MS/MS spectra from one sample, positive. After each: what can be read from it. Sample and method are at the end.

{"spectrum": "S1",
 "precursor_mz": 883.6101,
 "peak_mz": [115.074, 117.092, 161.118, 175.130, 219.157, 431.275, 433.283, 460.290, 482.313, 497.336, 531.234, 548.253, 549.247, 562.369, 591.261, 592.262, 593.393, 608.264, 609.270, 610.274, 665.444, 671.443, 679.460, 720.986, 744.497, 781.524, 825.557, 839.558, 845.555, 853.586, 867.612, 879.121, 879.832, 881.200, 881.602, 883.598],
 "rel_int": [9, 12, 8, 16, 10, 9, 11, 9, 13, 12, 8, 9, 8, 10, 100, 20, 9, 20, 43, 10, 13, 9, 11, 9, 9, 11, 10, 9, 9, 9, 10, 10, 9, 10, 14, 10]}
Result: Small ions: 161.118 C8H17O3+, 117.092 C6H13O2+. Formula: undetermined. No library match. Retention time: 11.6 min.

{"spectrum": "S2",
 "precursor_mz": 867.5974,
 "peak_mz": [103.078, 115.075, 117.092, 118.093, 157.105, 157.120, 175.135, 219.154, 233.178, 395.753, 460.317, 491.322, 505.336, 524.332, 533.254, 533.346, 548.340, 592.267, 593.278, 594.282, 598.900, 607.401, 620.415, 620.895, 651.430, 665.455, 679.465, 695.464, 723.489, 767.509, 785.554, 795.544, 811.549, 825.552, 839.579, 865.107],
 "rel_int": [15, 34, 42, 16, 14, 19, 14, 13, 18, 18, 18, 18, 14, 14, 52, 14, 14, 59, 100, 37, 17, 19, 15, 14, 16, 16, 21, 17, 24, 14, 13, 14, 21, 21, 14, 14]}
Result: Losses from the precursor: C3H6 to 825.552. Small ions: 117.092 C6H13O2+. Formula: undetermined. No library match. Retention time: 12.2 min.

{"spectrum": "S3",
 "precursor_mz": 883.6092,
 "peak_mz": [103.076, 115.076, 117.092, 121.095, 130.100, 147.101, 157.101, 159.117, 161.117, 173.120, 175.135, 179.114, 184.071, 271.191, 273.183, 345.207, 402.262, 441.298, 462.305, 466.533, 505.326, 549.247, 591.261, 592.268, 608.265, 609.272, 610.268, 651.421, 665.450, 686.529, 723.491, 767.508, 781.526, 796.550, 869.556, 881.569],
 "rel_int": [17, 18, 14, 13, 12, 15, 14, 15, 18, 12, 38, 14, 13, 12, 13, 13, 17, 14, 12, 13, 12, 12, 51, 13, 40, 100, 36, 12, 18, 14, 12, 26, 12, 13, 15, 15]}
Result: Small ions: 159.117 C12H15+, 157.101 C12H13+, 117.092 C6H13O2+, 115.076 C6H11O2+, 103.076 C5H11O2+. Formula: undetermined. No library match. Retention time: 10.5 min.

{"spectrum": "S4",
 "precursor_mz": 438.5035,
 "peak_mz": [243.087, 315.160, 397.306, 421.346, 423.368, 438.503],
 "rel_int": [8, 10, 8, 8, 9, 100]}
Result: Tentative composition C30H64N+. This scan alone may not settle the call. Retention time: 10.5 min.

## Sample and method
Organism: Cyanobacteria
Instrument: maXis
Dataset: Cyanobacteria Plate 32 33 34
